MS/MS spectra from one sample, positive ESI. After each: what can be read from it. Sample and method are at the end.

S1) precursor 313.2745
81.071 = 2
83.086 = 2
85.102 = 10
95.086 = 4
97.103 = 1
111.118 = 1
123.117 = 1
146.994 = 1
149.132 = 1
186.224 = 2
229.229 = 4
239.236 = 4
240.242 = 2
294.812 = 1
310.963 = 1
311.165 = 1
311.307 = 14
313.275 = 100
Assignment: Tentative composition C19H37O3+. Retention 9.4 min.

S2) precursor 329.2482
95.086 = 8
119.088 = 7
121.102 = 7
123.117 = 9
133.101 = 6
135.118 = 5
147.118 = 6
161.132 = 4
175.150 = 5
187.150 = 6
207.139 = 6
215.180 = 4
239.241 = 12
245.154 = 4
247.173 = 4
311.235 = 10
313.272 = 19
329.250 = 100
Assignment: Peaks explained: 123.117 C9H15+, 121.102 C9H13+, 95.086 C7H11+. The ion is C22H33O2+. Retention 9.4 min.

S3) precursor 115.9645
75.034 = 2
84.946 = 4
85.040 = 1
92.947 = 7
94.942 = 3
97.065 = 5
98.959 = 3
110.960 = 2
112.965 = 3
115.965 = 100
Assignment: Likely inorganic or metal-containing ion. A better scan would help confirm this. Retention 9.8 min.

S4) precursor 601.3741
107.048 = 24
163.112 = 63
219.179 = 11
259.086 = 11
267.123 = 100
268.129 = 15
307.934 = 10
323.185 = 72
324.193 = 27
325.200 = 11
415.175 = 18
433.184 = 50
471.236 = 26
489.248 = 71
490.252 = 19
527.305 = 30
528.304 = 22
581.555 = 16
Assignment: Tentative composition C35H53O8+. Retention 9.9 min.
Chance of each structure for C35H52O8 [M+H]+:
- CC(C)(C)c1cc(CCC(=O)OCC(CO)(CO)COC(=O)CCc2cc(C(C)(C)C)c(O)c(C(C)(C)C)c2)ccc1O (in silico) (0.13)
- not listed (0.87)

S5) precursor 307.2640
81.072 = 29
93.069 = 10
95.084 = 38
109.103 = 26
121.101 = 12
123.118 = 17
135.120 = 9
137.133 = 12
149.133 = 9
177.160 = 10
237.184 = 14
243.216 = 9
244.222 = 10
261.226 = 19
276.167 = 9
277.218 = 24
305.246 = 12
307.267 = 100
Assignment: Fragments with one fitting formula: 149.133 C11H17+, 137.133 C10H17+, 123.118 C9H15+. Retention 9.2 min.

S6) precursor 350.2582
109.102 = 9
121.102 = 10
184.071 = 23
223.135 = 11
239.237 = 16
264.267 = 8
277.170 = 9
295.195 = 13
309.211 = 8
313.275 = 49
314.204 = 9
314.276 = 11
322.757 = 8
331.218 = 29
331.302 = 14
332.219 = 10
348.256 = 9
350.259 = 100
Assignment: Fragments with one fitting formula: 121.102 C9H13+, 109.102 C8H13+. Retention 9.4 min.

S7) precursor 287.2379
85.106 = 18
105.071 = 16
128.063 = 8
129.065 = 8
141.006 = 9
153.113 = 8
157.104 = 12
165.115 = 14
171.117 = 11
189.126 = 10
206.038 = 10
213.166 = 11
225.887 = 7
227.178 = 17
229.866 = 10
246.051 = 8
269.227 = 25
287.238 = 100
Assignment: Neutral losses: H2O to 269.227. The ion is C20H31O+. Retention 9.5 min.

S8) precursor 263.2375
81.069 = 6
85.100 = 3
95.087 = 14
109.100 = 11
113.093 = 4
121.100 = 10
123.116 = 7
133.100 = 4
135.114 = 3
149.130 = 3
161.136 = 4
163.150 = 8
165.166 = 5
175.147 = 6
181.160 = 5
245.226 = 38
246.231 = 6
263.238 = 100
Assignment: Neutral losses: H2O to 245.226. The ion is C18H31O+. A better scan would help confirm this. Retention 9.6 min.

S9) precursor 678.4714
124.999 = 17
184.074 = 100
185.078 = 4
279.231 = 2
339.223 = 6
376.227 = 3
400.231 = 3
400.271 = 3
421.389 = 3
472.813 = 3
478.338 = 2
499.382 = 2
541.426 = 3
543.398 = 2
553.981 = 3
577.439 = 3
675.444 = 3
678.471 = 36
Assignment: Tentative composition C35H69NO9P+. Likely class: Glycerophospholipids. Retention 9.7 min.

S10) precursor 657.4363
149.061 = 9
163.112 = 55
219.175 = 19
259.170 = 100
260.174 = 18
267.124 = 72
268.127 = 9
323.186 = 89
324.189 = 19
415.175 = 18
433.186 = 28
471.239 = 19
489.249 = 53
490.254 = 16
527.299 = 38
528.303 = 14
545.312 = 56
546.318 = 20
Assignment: Main product ions: 323.186 C18H27O5+, 259.170 C17H23O2+. Tentatively CC(C)(C)c1cc(CCC(=O)OCC(CO)(CO)COC(=O)CCc2cc(C(C)(C)C)c(O)c(C(C)(C)C)c2)cc(C(C)(C)C)c1O (C39H60O8, [M+H]+). Retention 9.8 min.
Chance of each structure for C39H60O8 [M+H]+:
- CC(C)(C)c1cc(CCC(=O)OCC(CO)(CO)COC(=O)CCc2cc(C(C)(C)C)c(O)c(C(C)(C)C)c2)cc(C(C)(C)C)c1O (0.59)
- CC(C)(C)c1cc(CCC(=O)OCC(C)(COC(=O)CCc2cc(C(C)(C)C)c(O)c(C(C)(C)C)c2)C(O)O)cc(C(C)(C)C)c1O (0.04)
- not listed (0.37)

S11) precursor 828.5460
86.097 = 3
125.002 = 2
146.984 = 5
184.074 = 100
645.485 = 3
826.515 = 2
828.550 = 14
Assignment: Tentative composition C46H80NNaO8P+. A better scan would help confirm this. Retention 9.8 min.

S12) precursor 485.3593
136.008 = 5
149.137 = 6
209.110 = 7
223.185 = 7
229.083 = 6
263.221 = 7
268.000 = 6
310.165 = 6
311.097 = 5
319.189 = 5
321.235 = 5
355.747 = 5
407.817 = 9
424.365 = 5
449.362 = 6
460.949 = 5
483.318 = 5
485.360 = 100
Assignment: Tentative composition C31H49O4+. A better scan would help confirm this. Retention 9.9 min.

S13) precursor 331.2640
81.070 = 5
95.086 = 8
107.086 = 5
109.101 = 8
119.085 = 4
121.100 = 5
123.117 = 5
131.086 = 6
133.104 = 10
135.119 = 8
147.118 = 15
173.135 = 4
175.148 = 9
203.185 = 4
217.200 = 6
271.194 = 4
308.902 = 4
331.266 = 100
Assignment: Fragments: 175.148 C13H19+, 147.118 C11H15+, 131.086 C10H11+, 109.101 C8H13+, 95.086 C7H11+, 81.070 C6H9+. The ion is C22H35O2+. Retention 9.7 min.

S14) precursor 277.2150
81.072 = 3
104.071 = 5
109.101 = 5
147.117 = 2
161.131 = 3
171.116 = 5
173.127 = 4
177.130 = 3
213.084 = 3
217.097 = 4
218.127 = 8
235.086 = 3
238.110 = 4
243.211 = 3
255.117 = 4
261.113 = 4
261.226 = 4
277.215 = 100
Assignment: The ion is C16H30NaO2+. Another ion of the same compound would help confirm this. Retention 9.3 min.

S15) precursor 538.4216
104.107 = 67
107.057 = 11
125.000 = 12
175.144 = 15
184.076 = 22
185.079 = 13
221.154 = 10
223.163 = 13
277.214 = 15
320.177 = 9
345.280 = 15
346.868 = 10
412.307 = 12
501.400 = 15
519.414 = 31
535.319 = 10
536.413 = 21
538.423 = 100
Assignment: The ion is C28H61NO6P+. A better scan would help confirm this. Retention 9.5 min.

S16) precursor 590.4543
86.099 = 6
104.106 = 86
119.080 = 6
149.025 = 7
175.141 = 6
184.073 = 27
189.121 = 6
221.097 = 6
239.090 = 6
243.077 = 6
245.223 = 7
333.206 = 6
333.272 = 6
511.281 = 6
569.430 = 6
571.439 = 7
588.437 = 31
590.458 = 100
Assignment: Assigned ions: 184.073 C5H15NO4P+, 149.025 C8H5O3+. The ion is C32H65NO6P+. Retention 9.9 min.

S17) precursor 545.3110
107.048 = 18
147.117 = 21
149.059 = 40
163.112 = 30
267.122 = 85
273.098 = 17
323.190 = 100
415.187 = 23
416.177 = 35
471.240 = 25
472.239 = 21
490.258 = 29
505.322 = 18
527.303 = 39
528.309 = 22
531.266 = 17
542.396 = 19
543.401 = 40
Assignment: Neutral losses: H2O to 527.303. Peaks explained: 527.303 C31H43O7+, 267.122 C14H19O5+, 163.112 C11H15O+, 149.059 C9H9O2+. Tentative composition C31H45O8+. Retention 9.9 min.

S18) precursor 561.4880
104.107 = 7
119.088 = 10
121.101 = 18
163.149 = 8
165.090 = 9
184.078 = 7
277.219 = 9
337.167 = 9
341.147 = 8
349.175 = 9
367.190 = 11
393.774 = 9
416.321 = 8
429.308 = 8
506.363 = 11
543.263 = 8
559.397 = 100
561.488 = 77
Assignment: Fragments: 277.219 C18H29O2+, 163.149 C12H19+, 121.101 C9H13+. Tentative composition C36H65O4+. Retention 9.7 min.

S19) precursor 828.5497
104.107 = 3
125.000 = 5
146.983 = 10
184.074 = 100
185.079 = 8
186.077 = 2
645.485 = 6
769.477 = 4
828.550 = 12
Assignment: Fragments: 184.074 C5H15NO4P+, 125.000 C2H6O4P+. Probably PC 40:9, C48H78NO8P, as [M+H]+. Retention 9.3 min.

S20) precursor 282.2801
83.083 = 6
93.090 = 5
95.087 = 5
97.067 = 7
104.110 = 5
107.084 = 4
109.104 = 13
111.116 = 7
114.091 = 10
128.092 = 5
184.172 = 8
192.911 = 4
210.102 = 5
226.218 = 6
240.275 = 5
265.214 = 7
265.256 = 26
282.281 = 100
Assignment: Neutral losses: C4H8 to 226.218. Assigned ions: 226.218 C14H28NO+, 114.091 C6H12NO+, 95.087 C7H11+. The ion is C18H36NO+. Retention 9.5 min.

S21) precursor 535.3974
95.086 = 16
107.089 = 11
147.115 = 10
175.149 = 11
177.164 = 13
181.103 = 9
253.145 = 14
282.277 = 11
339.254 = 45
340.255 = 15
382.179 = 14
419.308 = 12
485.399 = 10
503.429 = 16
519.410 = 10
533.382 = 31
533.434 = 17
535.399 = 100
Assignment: Tentative composition C32H55O6+. A better scan would help confirm this. Retention 9.9 min.

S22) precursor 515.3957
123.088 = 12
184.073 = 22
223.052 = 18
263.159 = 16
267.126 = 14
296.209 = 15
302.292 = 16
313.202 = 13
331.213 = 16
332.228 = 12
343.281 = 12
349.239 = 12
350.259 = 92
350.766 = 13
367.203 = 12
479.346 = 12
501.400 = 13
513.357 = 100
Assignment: No annotation. Retention 9.4 min.

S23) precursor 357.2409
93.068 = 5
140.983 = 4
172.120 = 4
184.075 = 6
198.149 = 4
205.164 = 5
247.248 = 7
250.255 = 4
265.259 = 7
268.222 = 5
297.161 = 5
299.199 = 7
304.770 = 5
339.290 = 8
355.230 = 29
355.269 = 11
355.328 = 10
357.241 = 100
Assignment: Tentative composition C21H34NaO3+. A better scan would help confirm this. Retention 9.5 min.

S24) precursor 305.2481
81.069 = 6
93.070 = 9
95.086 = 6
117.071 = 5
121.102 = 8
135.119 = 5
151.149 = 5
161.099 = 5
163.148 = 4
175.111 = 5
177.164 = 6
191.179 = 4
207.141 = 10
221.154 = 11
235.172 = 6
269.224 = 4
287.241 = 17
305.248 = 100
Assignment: Likely formula C20H32O2 ([M+H]+, ion C20H33O2+). Retention 9.5 min.

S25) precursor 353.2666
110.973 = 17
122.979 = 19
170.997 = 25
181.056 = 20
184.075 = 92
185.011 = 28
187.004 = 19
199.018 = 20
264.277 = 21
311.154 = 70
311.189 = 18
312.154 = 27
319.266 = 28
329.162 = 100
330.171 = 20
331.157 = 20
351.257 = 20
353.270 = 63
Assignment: Unknown. Retention 9.3 min.

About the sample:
Organism or sample type: Homo sapiens
Instrument: maXis 4G
Preparation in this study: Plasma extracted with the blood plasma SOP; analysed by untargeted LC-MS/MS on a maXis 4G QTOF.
Material: blood plasma
Clinical group: healthy
Title: Nobel twin study blood plasma
Accession: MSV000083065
